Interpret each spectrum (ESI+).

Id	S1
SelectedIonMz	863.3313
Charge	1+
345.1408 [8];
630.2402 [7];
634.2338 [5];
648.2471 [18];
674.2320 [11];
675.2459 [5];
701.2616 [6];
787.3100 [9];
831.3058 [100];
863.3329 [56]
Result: Tentatively COC(=O)C1C(=O)c2c([nH]c(Cc3[nH]c(C=O)c(C)c3CCOC3OC(CO)C(O)C(O)C3O)c2C)C1c1[nH]c(CC2NC(=O)C(C(O)CO)=C2C)c(C)c1CCC(=O)O or a related isomer (C41H52N4O15, [M+Na]+). Class: Tetrapyrroles and derivatives. This ion alone may not settle the call. tR 277 s.
Annotated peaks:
863.3329: C41H52N4NaO15+ precursor
831.3058: C40H48N4NaO14+
674.2320: C33H37N3NaO11+
630.2402: C28H40NO15+

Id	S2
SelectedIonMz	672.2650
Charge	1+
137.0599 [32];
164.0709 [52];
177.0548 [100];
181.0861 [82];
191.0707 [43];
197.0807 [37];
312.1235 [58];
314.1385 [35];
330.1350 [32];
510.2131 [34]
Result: Ion C34H42NO13+, likely [M+H]+ of C34H41NO13; structure open. tR 278 s.
Annotated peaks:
510.2131: C28H32NO8+
330.1350: C18H20NO5+
314.1385: C18H20NO4+
312.1235: C18H18NO4+
197.0807: C10H13O4+
191.0707: C11H11O3+
181.0861: C10H13O3+
177.0548: C10H9O3+
164.0709: C9H10NO2+
137.0599: C8H9O2+

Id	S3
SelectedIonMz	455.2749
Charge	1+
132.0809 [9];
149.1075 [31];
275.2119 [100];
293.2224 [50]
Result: Ion C23H39N2O7+, likely [M+H]+ of C23H38N2O7; structure open. tR 282 s.
Annotated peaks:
293.2224: C17H29N2O2+
275.2119: C17H27N2O+
149.1075: C9H13N2+
132.0809: C9H10N+

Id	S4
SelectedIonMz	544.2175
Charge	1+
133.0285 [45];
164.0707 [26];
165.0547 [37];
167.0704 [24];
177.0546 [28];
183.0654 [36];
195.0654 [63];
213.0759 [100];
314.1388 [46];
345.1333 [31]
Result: Best ion formula, uncertain: C28H34NO10+. tR 287 s.
Annotated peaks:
345.1333: C19H21O6+
314.1388: C18H20NO4+
213.0759: C10H13O5+
195.0654: C10H11O4+
183.0654: C9H11O4+
177.0546: C10H9O3+
167.0704: C9H11O3+
165.0547: C9H9O3+
164.0707: C9H10NO2+
133.0285: C8H5O2+

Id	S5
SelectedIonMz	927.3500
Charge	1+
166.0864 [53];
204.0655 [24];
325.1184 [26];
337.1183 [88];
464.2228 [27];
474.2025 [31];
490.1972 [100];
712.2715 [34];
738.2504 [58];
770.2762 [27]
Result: No confident formula. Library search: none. tR 288 s.

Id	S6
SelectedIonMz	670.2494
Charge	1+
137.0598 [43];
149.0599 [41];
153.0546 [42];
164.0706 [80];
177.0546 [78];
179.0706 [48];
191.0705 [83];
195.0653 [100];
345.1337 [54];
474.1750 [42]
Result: Best ion formula, uncertain: C34H40NO13+. This ion alone may not settle the call. tR 297 s.
Annotated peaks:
474.1750: C24H28NO9+
345.1337: C19H21O6+
195.0653: C10H11O4+
191.0705: C11H11O3+
179.0706: C10H11O3+
177.0546: C10H9O3+
164.0706: C9H10NO2+
153.0546: C8H9O3+
149.0599: C9H9O2+
137.0598: C8H9O2+

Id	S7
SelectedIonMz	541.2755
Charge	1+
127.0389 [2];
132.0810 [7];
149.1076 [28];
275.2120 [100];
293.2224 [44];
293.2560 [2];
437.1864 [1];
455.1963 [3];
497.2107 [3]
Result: Ranked ion formulas (unconfirmed): C26H41N2O10+ 0.58. If C26H41N2O10+: fragments: 293.2224 C17H29N2O2+, 275.2120 C17H27N2O+, 149.1076 C9H13N2+, 132.0810 C9H10N+. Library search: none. tR 298 s.

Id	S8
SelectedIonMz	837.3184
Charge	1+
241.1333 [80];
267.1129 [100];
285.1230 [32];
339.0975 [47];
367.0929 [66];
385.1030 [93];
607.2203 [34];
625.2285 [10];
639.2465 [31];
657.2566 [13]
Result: Ion C41H49N4O15+, likely [M+H]+ of C41H48N4O15; structure open. Class: Tetrapyrroles and derivatives. This scan alone may not settle the call. tR 301 s.
Annotated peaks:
657.2566: C35H37N4O9+
367.0929: C19H15N2O6+
339.0975: C18H15N2O5+
285.1230: C16H17N2O3+
267.1129: C16H15N2O2+
241.1333: C15H17N2O+

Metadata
Study organism: Viridiplantae
Mass spectrometer: Orbitrap Fusion
Setting: botanical garden, adult live plants
Study: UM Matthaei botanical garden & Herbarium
Tags: Plant peptides
Accession: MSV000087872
